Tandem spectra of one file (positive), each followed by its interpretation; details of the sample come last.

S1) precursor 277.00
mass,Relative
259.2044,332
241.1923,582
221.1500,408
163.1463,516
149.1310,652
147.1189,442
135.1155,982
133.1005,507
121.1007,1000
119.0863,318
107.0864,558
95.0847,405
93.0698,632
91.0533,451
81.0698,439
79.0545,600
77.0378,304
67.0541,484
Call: Small ions: 93.0698 C7H9+, 79.0545 C6H7+, 67.0541 C5H7+. Formula: undetermined. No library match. RT 15.4 min.

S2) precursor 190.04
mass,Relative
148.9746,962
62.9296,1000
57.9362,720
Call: Likely inorganic or metal-containing ion. This scan alone may not settle the call. RT 16.0 min.

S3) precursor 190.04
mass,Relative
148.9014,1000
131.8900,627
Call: Likely inorganic or metal-containing ion. This scan alone may not settle the call. RT 16.1 min.

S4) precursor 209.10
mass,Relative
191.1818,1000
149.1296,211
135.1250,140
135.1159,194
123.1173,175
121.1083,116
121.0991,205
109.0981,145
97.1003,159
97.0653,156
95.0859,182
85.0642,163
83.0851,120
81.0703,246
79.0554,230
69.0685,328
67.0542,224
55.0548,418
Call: Likely inorganic or metal-containing ion. This scan alone may not settle the call. RT 15.4 min.

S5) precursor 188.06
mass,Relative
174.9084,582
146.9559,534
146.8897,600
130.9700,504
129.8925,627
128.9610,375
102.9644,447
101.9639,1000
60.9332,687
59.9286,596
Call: Likely inorganic or metal-containing ion. This scan alone may not settle the call. RT 15.6 min.

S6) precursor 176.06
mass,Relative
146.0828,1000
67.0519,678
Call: Likely inorganic or metal-containing ion. This scan alone may not settle the call. RT 16.1 min.

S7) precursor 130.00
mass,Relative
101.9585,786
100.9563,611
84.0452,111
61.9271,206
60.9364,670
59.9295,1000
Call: Likely inorganic or metal-containing ion. RT 16.1 min.

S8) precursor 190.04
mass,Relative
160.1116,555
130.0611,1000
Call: Likely inorganic or metal-containing ion. This scan alone may not settle the call. RT 15.4 min.

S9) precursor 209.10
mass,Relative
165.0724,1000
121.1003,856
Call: Likely inorganic or metal-containing ion. This scan alone may not settle the call. RT 15.8 min.

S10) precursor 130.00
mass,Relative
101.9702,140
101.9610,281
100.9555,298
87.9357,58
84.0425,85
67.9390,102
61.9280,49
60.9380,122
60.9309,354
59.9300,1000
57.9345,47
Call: Likely inorganic or metal-containing ion. RT 15.7 min.

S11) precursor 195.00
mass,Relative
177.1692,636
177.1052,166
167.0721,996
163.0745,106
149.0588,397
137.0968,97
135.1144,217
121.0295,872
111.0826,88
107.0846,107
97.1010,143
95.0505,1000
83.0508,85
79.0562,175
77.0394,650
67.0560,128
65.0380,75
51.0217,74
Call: Formula: undetermined. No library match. RT 15.4 min.

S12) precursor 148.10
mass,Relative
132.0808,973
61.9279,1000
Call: Likely inorganic or metal-containing ion. This scan alone may not settle the call. RT 15.8 min.

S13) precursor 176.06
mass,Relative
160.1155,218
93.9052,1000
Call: Likely inorganic or metal-containing ion. This scan alone may not settle the call. RT 15.5 min.

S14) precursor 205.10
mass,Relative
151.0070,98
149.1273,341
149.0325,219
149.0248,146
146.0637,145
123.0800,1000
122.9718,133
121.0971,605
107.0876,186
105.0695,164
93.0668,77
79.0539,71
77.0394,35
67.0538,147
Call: Small ions: 121.0971 C4H13N2O2+, 105.0695 C8H9+, 79.0539 C6H7+, 67.0538 C5H7+. Formula: undetermined. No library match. RT 15.3 min.

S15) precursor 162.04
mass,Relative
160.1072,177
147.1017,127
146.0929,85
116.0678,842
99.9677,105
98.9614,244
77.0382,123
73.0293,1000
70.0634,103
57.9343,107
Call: Formula: undetermined. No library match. RT 15.6 min.

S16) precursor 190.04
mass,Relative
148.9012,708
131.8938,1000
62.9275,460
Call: Likely inorganic or metal-containing ion. This scan alone may not settle the call. RT 15.5 min.

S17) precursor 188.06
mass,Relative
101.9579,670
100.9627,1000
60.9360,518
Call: Likely inorganic or metal-containing ion. This scan alone may not settle the call. RT 15.8 min.

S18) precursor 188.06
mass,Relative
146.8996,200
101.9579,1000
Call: Likely inorganic or metal-containing ion. This scan alone may not settle the call. RT 15.9 min.

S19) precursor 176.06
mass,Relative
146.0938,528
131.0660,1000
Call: Likely inorganic or metal-containing ion. This scan alone may not settle the call. RT 15.8 min.

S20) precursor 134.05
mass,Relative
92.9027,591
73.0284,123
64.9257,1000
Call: Likely inorganic or metal-containing ion. This scan alone may not settle the call. RT 15.8 min.

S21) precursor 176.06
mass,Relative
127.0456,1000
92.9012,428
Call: Likely inorganic or metal-containing ion. This scan alone may not settle the call. RT 15.5 min.

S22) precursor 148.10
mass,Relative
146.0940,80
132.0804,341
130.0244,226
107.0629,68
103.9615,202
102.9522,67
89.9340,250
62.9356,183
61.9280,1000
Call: Likely inorganic or metal-containing ion. This scan alone may not settle the call. RT 15.6 min.

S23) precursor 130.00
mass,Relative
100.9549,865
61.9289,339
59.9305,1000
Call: Likely inorganic or metal-containing ion. This scan alone may not settle the call. RT 15.8 min.

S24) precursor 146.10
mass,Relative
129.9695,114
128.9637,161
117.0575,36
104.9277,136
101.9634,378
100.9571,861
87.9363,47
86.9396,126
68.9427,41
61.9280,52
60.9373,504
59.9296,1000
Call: Likely inorganic or metal-containing ion. RT 16.0 min.

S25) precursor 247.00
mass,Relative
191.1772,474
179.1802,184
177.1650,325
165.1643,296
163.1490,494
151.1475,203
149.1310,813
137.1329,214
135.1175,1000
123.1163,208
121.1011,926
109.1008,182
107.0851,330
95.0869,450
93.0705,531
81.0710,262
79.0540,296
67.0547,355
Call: Likely inorganic or metal-containing ion. This scan alone may not settle the call. RT 15.4 min.

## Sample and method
Species: Mus musculus
Instrument: ABI Sciex 5600 TripleTOF
Treatment: none (chow diet)
Material: serum
Genotype: Ahr heterozygous (Ahr+/-)
Sample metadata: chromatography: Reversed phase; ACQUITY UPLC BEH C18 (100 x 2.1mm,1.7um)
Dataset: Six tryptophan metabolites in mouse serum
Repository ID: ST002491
